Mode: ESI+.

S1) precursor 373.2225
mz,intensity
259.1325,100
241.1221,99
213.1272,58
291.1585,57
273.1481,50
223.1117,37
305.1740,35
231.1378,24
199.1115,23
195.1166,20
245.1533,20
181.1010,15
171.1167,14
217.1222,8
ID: Likely formula C19H32O7 ([M+H]+, ion C19H33O7+). Confidence 0.71. Retention time: 8.5 min.
Peak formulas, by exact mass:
  305.1740: C18H25O4+ loss of CH8O3
  291.1585: C17H23O4+ loss of C2H10O3
  273.1481: C17H21O3+
  259.1325: C16H19O3+
  245.1533: C16H21O2+
  241.1221: C16H17O2+
  199.1115: C14H15O+
  195.1166: C15H15+
  181.1010: C14H13+
  171.1167: C13H15+

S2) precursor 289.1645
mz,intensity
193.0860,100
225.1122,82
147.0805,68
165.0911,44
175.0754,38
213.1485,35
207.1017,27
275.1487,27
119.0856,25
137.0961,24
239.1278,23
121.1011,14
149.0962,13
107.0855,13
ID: Tentatively trimethyl octane-1,1,8-tricarboxylate, COC(=O)CCCCCCCC(C(=O)OC)C(=O)OC or a related isomer (C14H24O6, [M+H]+). Confidence 0.51. Retention time: 8.6 min.
Candidates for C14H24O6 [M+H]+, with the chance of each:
  trimethyl octane-1,1,8-tricarboxylate, COC(=O)CCCCCCCC(C(=O)OC)C(=O)OC 13%
  something else 87%
Peak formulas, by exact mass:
  275.1487: C13H23O6+ loss of CH2
  239.1278: C13H19O4+ loss of CH6O2
  225.1122: C12H17O4+ loss of C2H8O2
  213.1485: C12H21O3+ loss of C2H4O3
  207.1017: C12H15O3+ loss of C2H10O3
  193.0860: C11H13O3+ loss of C3H12O3
  175.0754: C11H11O2+
  149.0962: C10H13O+
  147.0805: C10H11O+
  137.0961: C9H13O+
  121.1011: C9H13+
  119.0856: C9H11+
  107.0855: C8H11+

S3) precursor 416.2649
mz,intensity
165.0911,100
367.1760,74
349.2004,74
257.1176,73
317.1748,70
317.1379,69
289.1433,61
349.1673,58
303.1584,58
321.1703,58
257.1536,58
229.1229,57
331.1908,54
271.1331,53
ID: Best ion formula, uncertain: C21H38NO7+. Confidence 0.81. Retention time: 8.7 min.
Peak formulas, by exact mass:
  349.2004: C20H29O5+ loss of CH9NO2
  331.1908: C20H27O4+ loss of CH11NO3
  321.1703: C18H25O5+ loss of C3H13NO2
  317.1748: C19H25O4+ loss of C2H13NO3
  303.1584: C18H23O4+
  165.0911: C10H13O2+

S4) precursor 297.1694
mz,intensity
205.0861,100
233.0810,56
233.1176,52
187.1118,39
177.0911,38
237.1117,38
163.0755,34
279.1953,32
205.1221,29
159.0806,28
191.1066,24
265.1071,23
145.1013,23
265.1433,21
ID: Likely formula C16H24O5 ([M+H]+, ion C16H25O5+). Confidence 0.86. Retention time: 8.5 min.
Peak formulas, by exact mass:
  265.1433: C15H21O4+ loss of CH4O
  237.1117: C13H17O4+ loss of C3H8O
  233.1176: C14H17O3+ loss of C2H8O2
  205.1221: C13H17O2+ loss of C3H8O3
  191.1066: C12H15O2+
  187.1118: C13H15O+
  177.0911: C11H13O2+
  163.0755: C10H11O2+
  159.0806: C11H11O+

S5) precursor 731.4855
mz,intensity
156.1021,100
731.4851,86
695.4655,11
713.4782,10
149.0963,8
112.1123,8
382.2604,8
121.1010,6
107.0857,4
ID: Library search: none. Tentative formulas, best first: C41H67N2O9+ (88% of fragment height). The first would be C41H66N2O9 as [M+H]+. Under C41H67N2O9+: assigned ions: 695.4655 C41H63N2O7+, 382.2604 C21H36NO5+, 156.1021 C8H14NO2+, 149.0963 C10H13O+, 121.1010 C9H13+, 112.1123 C7H14N+, 107.0857 C8H11+. Mass differences fit 2 H2O to 695.4655. Retention time: 8.7 min.

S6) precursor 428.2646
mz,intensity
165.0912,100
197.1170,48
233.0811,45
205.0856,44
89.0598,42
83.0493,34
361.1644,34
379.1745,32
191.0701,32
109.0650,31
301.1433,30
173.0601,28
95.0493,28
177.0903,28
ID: Best ion formula, uncertain: C22H38NO7+. Confidence 0.81. Retention time: 8.5 min.
Peak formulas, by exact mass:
  233.0811: C13H13O4+
  205.0856: C12H13O3+
  197.1170: C11H17O3+
  191.0701: C11H11O3+
  177.0903: C11H13O2+
  173.0601: C11H9O2+
  165.0912: C10H13O2+
  109.0650: C7H9O+
  95.0493: C6H7O+
  89.0598: C4H9O2+
  83.0493: C5H7O+

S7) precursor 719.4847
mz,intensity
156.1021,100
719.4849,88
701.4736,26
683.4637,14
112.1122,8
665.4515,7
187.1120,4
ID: Best ion formula, uncertain: C40H67N2O9+. Confidence 0.78. Retention time: 8.5 min.
Peak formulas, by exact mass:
  719.4849: C40H67N2O9+ (precursor)
  701.4736: C40H65N2O8+ loss of H2O
  683.4637: C40H63N2O7+ loss of 2 H2O
  665.4515: C40H61N2O6+ loss of 3 H2O
  156.1021: C8H14NO2+
  112.1122: C7H14N+

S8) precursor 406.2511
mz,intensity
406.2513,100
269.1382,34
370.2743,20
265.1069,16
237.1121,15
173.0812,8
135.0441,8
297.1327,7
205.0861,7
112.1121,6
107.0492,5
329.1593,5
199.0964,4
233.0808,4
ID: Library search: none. No confident formula. Mass differences fit HCl to 370.2743. Low-mass fragments fit 173.0812 C8H13O4+, 112.1121 C7H14N+, 107.0492 C7H7O+. Retention time: 8.6 min.

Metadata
Source given for the study: environmental samples
Acquired on: Q Exactive
Preparation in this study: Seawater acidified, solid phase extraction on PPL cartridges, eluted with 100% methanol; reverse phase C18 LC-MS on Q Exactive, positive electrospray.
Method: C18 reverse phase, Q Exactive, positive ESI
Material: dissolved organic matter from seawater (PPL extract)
Extract: solid phase extraction (PPL), methanol
Project: Lab ETNP 2017 and 2018
